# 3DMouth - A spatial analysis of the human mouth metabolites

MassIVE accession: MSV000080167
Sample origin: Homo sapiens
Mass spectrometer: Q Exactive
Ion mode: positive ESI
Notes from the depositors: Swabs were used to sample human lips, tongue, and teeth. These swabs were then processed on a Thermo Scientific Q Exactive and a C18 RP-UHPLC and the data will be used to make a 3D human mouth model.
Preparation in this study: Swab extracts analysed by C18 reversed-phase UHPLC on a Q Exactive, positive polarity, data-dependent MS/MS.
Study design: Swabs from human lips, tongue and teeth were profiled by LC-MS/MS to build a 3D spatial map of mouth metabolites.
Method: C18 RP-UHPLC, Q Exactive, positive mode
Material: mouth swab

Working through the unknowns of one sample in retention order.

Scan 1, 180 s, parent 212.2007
212.201:100[precursor] 130.123:56[C7H16NO+ loss of C6H10] 112.112:54[C7H14N+] 83.086:14[C6H11+] 113.116:5 100.113:5[C6H14N+] 131.126:5 99.081:4[C6H11O+] 88.076:3[C4H10NO+] 149.071:2
Interpretation: C13H26NO+; most likely C13H25NO as [M+H]+. No structure assigned. Confidence 0.73.

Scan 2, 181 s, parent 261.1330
114.055:100 155.070:74 261.133:27[precursor] 173.081:24 111.044:15[C6H7O2+] 156.073:9 83.050:8[C5H7O+] 129.055:7[C6H9O3+] 217.107:6 115.059:5 127.076:4[C7H11O2+] 89.060:4[C4H9O2+] 149.071:4 101.061:4 114.093:4 100.077:3 113.061:3 102.093:3
Interpretation: Ion formula probably C12H21O6+. Confidence 0.59.

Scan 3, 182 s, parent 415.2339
123.092:100[C7H11N2+] 315.145:65[C16H19N4O3+] 167.081:50[C8H11N2O2+] 149.071:39[C8H9N2O+] 370.223:18 316.148:15 297.134:13[C16H17N4O2+] 83.086:11[C6H11+] 89.060:8 124.095:7 100.076:7[C5H10NO+] 248.139:6[C13H18N3O2+] 103.076:6[C5H11O2+] 133.086:5 371.226:5 168.085:5 397.224:5[C22H29N4O3+ loss of H2O] 237.087:4[C11H13N2O4+] 222.160:4[C12H20N3O+] 106.066:4[C7H8N+] 150.074:4 108.068:3
Interpretation: Ion formula probably C22H31N4O4+. Confidence 0.78.

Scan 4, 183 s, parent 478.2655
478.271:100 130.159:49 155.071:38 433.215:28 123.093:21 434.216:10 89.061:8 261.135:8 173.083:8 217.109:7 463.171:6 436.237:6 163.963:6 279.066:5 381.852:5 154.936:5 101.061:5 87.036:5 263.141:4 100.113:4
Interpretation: By mass alone: 130.159 C8H20N+, 123.093 C7H11N2+, 100.113 C6H14N+, 89.061 C4H9O2+. Commonly read as 89.061 (polyethylene glycol unit), though other structures fit. No confident formula. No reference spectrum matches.

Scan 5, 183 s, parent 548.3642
103.076:100[C5H11O2+] 147.101:36[C7H15O3+] 548.365:10[precursor] 89.060:7[C4H9O2+] 104.079:6 133.086:5 148.105:3 117.091:3
Interpretation: [M+NH4]+ of C24H50O12; best candidate, uncertain: COCCOCCOCCOCCOCCOCCOCCOCCOCCOCCOCCOC. Class: Organooxygen compounds. Confidence 0.56.
Ranked candidates for C24H50O12 [M+NH4]+: COCCOCCOCCOCCOCCOCCOCCOCCOCCOCCOCCOC, p=0.56; none of these, p=0.44

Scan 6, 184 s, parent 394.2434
394.243:100[precursor] 349.186:38[C16H29O8+ loss of C2H7N] 155.070:30 173.083:26 217.110:15 261.133:12[C12H21O6+] 350.189:8 111.046:5[C6H7O2+] 89.061:4[C4H9O2+] 305.163:4 156.075:2 123.093:2 262.140:2 101.061:1 174.087:1
Interpretation: Ion formula probably C18H36NO8+. A better scan would help confirm this. Confidence 0.78.

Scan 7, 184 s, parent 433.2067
155.070:100 433.206:34[precursor] 173.081:22 217.107:15 111.044:15[C6H7O2+] 156.074:10 389.180:8[C18H29O9+ loss of C2H4O] 83.050:7[C5H7O+] 129.055:5[C6H9O3+] 127.075:5[C7H11O2+]
Interpretation: [M+H]+ of C20H32O10; best candidate, uncertain: 1,4,7,14,17,20-hexaoxacyclohexacosane-8,13,21,26-tetrone, O=C1CCCCC(=O)OCCOCCOC(=O)CCCCC(=O)OCCOCCO1. Class: Carboxylic acids and derivatives. Confidence 0.67.
Ranked candidates for C20H32O10 [M+H]+: 1,4,7,14,17,20-hexaoxacyclohexacosane-8,13,21,26-tetrone, O=C1CCCCC(=O)OCCOCCOC(=O)CCCCC(=O)OCCOCCO1, p=0.67; none of these, p=0.33

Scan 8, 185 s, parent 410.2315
365.170:100[C18H25N2O6+ loss of C2H7N] 155.070:99 366.174:25 89.060:25[C4H9O2+] 259.108:23 133.086:22 173.081:21 349.185:19 217.107:16 193.097:13[C10H13N2O2+] 111.044:12[C6H7O2+] 321.144:12[C16H21N2O5+ loss of C4H11NO] 149.071:11[C8H9N2O+] 241.097:11 156.074:10 277.154:10[C15H21N2O3+] 347.160:9[C18H23N2O5+ loss of C2H9NO] 303.133:8 261.133:7 167.081:6[C8H11N2O2+] 87.045:6[C4H7O2+] 177.112:6[C8H17O4+] 215.118:5[C13H15N2O+] 260.111:5 231.112:5[C13H15N2O2+] 350.189:4 233.128:4[C13H17N2O2+] 113.060:4[C6H9O2+] 129.055:4 83.050:4 127.075:4
Interpretation: Ion formula probably C20H32N3O6+. Confidence 0.53.

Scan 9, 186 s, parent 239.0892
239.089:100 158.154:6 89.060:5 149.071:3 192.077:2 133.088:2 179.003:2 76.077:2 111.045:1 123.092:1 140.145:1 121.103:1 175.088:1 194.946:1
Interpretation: The ion is C10H16NaO5+. This ion alone may not settle the call.

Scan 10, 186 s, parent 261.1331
155.070:100 114.055:34 173.081:31 261.133:27[precursor] 111.044:22[C6H7O2+] 114.128:15 83.050:13[C5H7O+] 156.073:11 129.055:10[C6H9O3+] 127.075:8[C7H11O2+] 217.107:7 89.060:6[C4H9O2+] 99.044:5[C5H7O2+] 149.071:5 101.060:5[C5H9O2+] 113.060:5[C6H9O2+] 85.065:4[C5H9O+] 83.086:4 87.045:4 180.113:3
Interpretation: [M+H]+ of C12H20O6; best candidate, uncertain: 1,4,7,10-tetraoxacyclohexadecane-11,16-dione, O=C1CCCCC(=O)OCCOCCOCCO1. Confidence 0.54.
Ranked candidates for C12H20O6 [M+H]+: 1,4,7,10-tetraoxacyclohexadecane-11,16-dione, O=C1CCCCC(=O)OCCOCCOCCO1, p=0.54; none of these, p=0.46

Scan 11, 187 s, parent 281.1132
219.076:100[C11H11N2O3+ loss of C2H6O2] 237.090:36 193.097:29[C10H13N2O2+ loss of C3H4O3] 89.060:28[C4H9O2+] 107.071:27[C4H11O3+] 175.050:16[C9H7N2O2+] 237.127:14 220.080:14 147.055:11[C8H7N2O+] 149.071:7[C8H9N2O+] 238.090:6 193.061:5[C9H9N2O3+ loss of C4H8O2] 194.101:4 175.086:4 121.078:4
Interpretation: The ion is C13H17N2O5+. Class: Benzene and substituted derivatives. A better scan would help confirm this. Confidence 0.92.
Ranked candidates: Cc1ccc(NC(=O)OCCO)cc1NC(=O)OCCO as [M+H-H2O]+, p=0.27; C=COC(=O)Nc1cc(NC(=O)OCCO)ccc1C as [M+H]+ (in silico), p=0.03; none of these, p=0.70

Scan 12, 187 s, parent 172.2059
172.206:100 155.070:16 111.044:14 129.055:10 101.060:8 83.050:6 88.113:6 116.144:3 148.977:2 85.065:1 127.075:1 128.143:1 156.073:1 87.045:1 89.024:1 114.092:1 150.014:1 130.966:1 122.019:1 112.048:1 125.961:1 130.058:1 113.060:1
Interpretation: Ion formula probably C11H26N+. This spectrum alone may not be enough to confirm it.

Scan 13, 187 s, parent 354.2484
103.076:100[C5H11O2+] 87.045:34[C4H7O2+] 147.101:31[C7H15O3+] 129.091:26[C7H13O2+] 89.060:20[C4H9O2+] 85.065:16[C5H9O+] 133.086:12 354.248:10[precursor] 173.117:9[C9H17O3+] 104.079:6 117.091:4
Interpretation: C16H36NO7+; most likely C16H32O7 as [M+NH4]+. No structure assigned. Confidence 0.88.

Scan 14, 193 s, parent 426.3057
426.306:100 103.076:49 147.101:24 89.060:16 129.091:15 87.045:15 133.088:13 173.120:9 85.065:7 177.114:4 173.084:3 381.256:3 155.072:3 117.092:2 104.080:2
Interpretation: By mass alone: 89.060 C4H9O2+, 87.045 C4H7O2+. Commonly read as 89.060 (polyethylene glycol unit), though other structures fit. Ranked ion formulas (unconfirmed): C20H44NO8+ 0.21. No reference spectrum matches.

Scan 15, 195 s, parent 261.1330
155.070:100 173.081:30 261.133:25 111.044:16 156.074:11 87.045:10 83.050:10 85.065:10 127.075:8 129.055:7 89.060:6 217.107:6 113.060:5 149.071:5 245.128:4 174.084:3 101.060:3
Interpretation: Likely magnesium adduct ion: MgC12H19N3O2+. Confidence 0.65.

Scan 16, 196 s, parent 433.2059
155.070:100 433.206:29[precursor] 173.081:21 217.107:15 111.044:14[C6H7O2+] 156.074:11 389.180:8[C18H29O9+ loss of C2H4O] 83.050:7[C5H7O+] 129.055:5[C6H9O3+] 127.075:5[C7H11O2+] 362.122:5
Interpretation: [M+H]+ of C20H32O10; best candidate, uncertain: 1,4,7,14,17,20-hexaoxacyclohexacosane-8,13,21,26-tetrone, O=C1CCCCC(=O)OCCOCCOC(=O)CCCCC(=O)OCCOCCO1. Class: Carboxylic acids and derivatives. Confidence 0.67.
Ranked candidates for C20H32O10 [M+H]+: 1,4,7,14,17,20-hexaoxacyclohexacosane-8,13,21,26-tetrone, O=C1CCCCC(=O)OCCOCCOC(=O)CCCCC(=O)OCCOCCO1, p=0.67; none of these, p=0.33
